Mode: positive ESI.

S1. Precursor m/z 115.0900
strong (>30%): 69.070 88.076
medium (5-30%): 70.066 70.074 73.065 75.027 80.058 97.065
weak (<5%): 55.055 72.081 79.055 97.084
Not annotated. It comes off at 4.4 min.

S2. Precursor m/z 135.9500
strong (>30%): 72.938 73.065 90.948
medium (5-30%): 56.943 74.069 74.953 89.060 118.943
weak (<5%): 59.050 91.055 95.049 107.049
No confident match or formula. It comes off at 4.4 min.

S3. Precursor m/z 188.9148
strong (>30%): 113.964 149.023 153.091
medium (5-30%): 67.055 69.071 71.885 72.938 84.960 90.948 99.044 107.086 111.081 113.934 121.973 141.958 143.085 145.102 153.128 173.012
No annotation. It comes off at 5.4 min.

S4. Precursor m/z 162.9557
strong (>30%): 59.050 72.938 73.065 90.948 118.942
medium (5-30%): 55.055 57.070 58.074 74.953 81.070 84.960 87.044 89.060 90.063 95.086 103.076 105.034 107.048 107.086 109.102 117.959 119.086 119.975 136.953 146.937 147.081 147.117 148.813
Unassigned. It comes off at 5.7 min.

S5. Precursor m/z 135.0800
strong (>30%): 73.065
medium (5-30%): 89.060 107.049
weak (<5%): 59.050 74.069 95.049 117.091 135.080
Composition C9H11O+; not identified further. It comes off at 6.5 min.

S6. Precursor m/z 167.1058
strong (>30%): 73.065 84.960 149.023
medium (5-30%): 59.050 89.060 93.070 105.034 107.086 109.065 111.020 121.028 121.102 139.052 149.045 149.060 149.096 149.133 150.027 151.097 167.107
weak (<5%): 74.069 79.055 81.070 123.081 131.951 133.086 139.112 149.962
Likely formula C10H14O2 ([M+H]+, ion C10H15O2+). Much of the strong signal is not assigned to this ion. It comes off at 6.6 min.

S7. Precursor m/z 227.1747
strong (>30%): 114.091 [C6H12NO+] 163.940 209.164 [C12H21N2O+ (H2O lost)] 227.175 [C12H23N2O2+ (precursor)]
medium (5-30%): 69.070 [C5H9+] 72.917 81.070 [C6H9+] 93.070 [C7H9+] 95.086 [C7H11+] 96.081 [C6H10N+] 96.962 100.112 [C6H14N+] 107.085 [C8H11+] 109.101 [C8H13+] 114.971 119.976 123.081 [C8H11O+] 128.951 135.116 [C10H15+ (C2H8N2O2 lost)] 135.945 145.929 145.955 148.812 149.060 149.133 [C11H17+ (CH6N2O2 lost)] 151.111 [C10H15O+ (C2H8N2O lost)] 163.965 181.950
Composition C12H23N2O2+; not identified further. It comes off at 6.7 min.

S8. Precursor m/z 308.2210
strong (>30%): 147.080 [C10H11O+]
medium (5-30%): 144.138 [C8H18NO+] 148.084 191.106 [C12H15O2+] 225.090 237.090
weak (<5%): 290.889
Likely formula C18H29NO3 ([M+H]+, ion C18H30NO3+). It comes off at 7.7 min.

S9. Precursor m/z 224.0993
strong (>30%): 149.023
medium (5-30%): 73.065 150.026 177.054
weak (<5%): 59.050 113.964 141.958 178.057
[M+H]+ of C12H14O4, probably Diethyl phthalate, CCOC(=O)c1ccccc1C(=O)OCC. What was isolated is the M+1 isotope of that ion. It comes off at 7.8 min.

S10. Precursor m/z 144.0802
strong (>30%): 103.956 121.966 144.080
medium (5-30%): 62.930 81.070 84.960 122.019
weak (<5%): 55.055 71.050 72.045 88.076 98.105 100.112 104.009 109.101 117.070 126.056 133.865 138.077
Tentative composition C10H10N+. This spectrum alone may not be enough to confirm it. It comes off at 8.1 min.

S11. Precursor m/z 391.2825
strong (>30%): 137.059 [C8H9O2+] 149.023 [C8H5O3+]
medium (5-30%): 114.091 150.027 153.055 [C8H9O3+] 175.076 [C11H11O2+] 189.091 [C12H13O2+] 233.080
weak (<5%): 57.070 71.086 81.070 131.049 163.075 187.096 311.127 357.131
Likely formula C24H38O4 ([M+H]+, ion C24H39O4+). It comes off at 8.2 min.

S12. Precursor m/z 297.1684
strong (>30%): 107.049 [C7H7O+] 133.065 [C9H9O+] 149.023 [C8H5O3+] 233.153 [C15H21O2+ (CH2O2 + H2O lost)]
medium (5-30%): 81.070 [C6H9+] 85.065 [C5H9O+] 87.045 [C4H7O2+] 93.070 [C7H9+] 95.086 [C7H11+] 97.055 101.060 [C5H9O2+] 105.070 [C8H9+] 107.086 [C8H11+] 121.101 [C9H13+] 125.096 [C8H13O+] 131.085 [C10H11+] 133.101 [C10H13+] 137.059 [C8H9O2+] 145.101 [C11H13+] 148.815 173.132 [C13H17+] 174.928 209.133 215.143 [C15H19O+ (CH6O4 lost)] 217.157 [C15H21O+ (CH4O4 lost)] 234.156 251.181 263.128 [C15H19O4+ (CH6O lost)]
Tentative composition C16H25O5+. It comes off at 8.3 min.

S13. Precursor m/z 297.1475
strong (>30%): 107.049 [C7H7O+] 133.064 [C9H9O+] 251.180
medium (5-30%): 93.070 [C7H9+] 95.086 [C7H11+] 105.070 [C8H9+] 107.086 [C8H11+] 133.102 [C10H13+] 141.959 145.101 [C11H13+] 149.022 [C8H5O3+] 170.003 188.013 195.117 [C15H15+] 209.133 [C16H17+ (C3H4O3 lost)] 215.143 [C15H19O+ (C4H2O2 lost)] 233.153 297.151 [C19H21O3+ (precursor)]
weak (<5%): 67.055 [C5H7+] 81.070 [C6H9+] 113.976 119.085 [C9H11+] 125.096 [C8H13O+] 131.086 [C10H11+] 157.101 [C12H13+] 163.075 [C10H11O2+] 236.158 282.161
Likely formula C19H20O3 ([M+H]+, ion C19H21O3+). It comes off at 8.3 min.
Possible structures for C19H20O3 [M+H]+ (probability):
  19% 1,7-bis(4-hydroxyphenyl)-6-hepten-3-one, O=C(CCC=Cc1ccc(O)cc1)CCc1ccc(O)cc1
  81% not listed

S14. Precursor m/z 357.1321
strong (>30%): 137.059 [C8H9O2+] 153.091 [C9H13O2+] 161.096 [C11H13O+] 189.091 [C12H13O2+] 249.184 293.136 296.294 307.096 [C19H15O4+ (CH6O2 lost)]
medium (5-30%): 91.055 [C7H7+] 95.086 [C7H11+] 107.086 [C8H11+] 109.065 [C7H9O+] 118.078 125.096 [C8H13O+] 129.070 [C10H9+] 157.065 [C11H9O+] 161.060 [C10H9O2+] 165.054 [C9H9O3+] 174.067 175.075 [C11H11O2+] 177.091 [C11H13O2+] 187.075 [C12H11O2+] 233.080 [C13H13O4+] 251.179 279.100 [C18H15O3+ (C2H6O3 lost)] 289.085 [C19H13O3+ (CH8O3 lost)] 297.184 323.185
Likely formula C20H20O6 ([M+H]+, ion C20H21O6+). It comes off at 8.4 min.
Possible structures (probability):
  40% Conidendrin, COc1cc(C2c3cc(O)c(OC)cc3CC3C(=O)OCC32)ccc1O as [M+H]+
  28% Acutissimalignan b, COc1cc(C=C2C(=O)OCC2Cc2ccc(O)c(OC)c2)ccc1O as [M+H]+
  6% Pluviatolide, COc1cc(CC2C(=O)OCC2Cc2ccc3c(c2)OCO3)ccc1O as [M+H]+
  5% Hydroxymatairesinol, COc1cc(CC2C(=O)OCC2C(O)c2ccc(O)c(OC)c2)ccc1O as [M+H-H2O]+
  21% not listed

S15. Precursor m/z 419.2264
strong (>30%): 83.086 [C6H11+] 108.045 125.096 [C8H13O+] 157.085 [C8H13O3+] 171.101 [C9H15O3+] 213.112 [C11H17O4+] 227.127 [C12H19O4+] 231.123 [C11H19O5+] 245.139 [C12H21O5+]
medium (5-30%): 59.050 [C3H7O+] 75.026 81.070 [C6H9+] 85.102 [C6H13+] 95.086 [C7H11+] 97.065 [C6H9O+] 97.102 [C7H13+] 99.044 [C5H7O2+] 107.086 [C8H11+] 111.081 [C7H11O+] 135.045 [C8H7O2+] 139.076 [C8H11O2+] 148.817 149.023 [C8H5O3+] 167.070 [C9H11O3+] 175.097 [C8H15O4+] 189.112 [C9H17O4+] 383.210 401.223
Tentative composition C20H35O9+. It comes off at 8.4 min.

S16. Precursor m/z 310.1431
strong (>30%): 219.080 [C16H11O+ (C3H9NO2 lost)] 236.106 [C16H14NO+ (C3H6O2 lost)] 251.106 [C17H15O2+ (C2H5NO lost)]
medium (5-30%): 59.050 [C3H7O+] 81.070 [C6H9+] 95.086 [C7H11+] 101.060 [C5H9O2+] 107.086 [C8H11+] 109.065 [C7H9O+] 123.080 [C8H11O+] 135.081 [C9H11O+] 153.091 [C9H13O2+] 177.055 [C10H9O3+] 191.086 [C15H11+] 229.158 233.153 236.084 237.110 245.153 247.170 257.154 278.118 [C18H16NO2+ (CH4O lost)]
weak (<5%): 79.055 [C6H7+] 93.070 111.081 [C7H11O+] 206.764 293.177 293.209
Likely formula C19H19NO3 ([M+H]+, ion C19H20NO3+). It comes off at 8.5 min.

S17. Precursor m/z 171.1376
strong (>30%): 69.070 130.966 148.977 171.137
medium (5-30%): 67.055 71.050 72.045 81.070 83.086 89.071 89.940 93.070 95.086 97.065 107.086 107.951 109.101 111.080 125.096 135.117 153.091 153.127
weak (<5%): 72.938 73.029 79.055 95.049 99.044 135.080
Composition C10H19O2+; not identified further. It comes off at 8.8 min.

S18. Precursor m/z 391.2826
strong (>30%): 149.023 [C8H5O3+] 187.096 [C9H15O4+]
medium (5-30%): 75.027 111.044 [C6H7O2+] 114.091 188.099 304.230 373.185
weak (<5%): 57.070 71.086 83.050 90.025 101.060 117.073 129.055 150.027 169.086 227.128 240.871 311.199 329.783
Likely formula C24H38O4 ([M+H]+, ion C24H39O4+). It comes off at 8.8 min.
Possible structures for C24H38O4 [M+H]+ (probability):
  6% Dioctyl Phthalate, CCCCCCCCOC(=O)c1ccccc1C(=O)OCCCCCCCC
  5% 2-hexadecoxycarbonylbenzoic acid, CCCCCCCCCCCCCCCCOC(=O)c1ccccc1C(=O)O
  4% Di-n-2-propylpentylphthalate, CCCC(CCC)COC(=O)c1ccccc1C(=O)OCC(CCC)CCC
  85% not listed

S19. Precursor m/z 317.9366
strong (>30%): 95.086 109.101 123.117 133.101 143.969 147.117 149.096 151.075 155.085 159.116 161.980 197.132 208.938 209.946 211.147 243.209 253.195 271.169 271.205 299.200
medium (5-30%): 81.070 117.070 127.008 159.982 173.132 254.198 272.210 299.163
Small ions: 117.070 C9H9+, 109.101 C8H13+, 95.086 C7H11+, 81.070 C6H9+. It comes off at 8.9 min.

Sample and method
Listed for the study as a whole: Bacteria, Fungi
Instrument: Q Exactive Plus
Study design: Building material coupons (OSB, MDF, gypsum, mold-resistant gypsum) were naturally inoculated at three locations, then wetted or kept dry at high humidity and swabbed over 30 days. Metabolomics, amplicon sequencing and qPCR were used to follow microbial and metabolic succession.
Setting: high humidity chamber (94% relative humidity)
Material: building material coupon swab
Dataset: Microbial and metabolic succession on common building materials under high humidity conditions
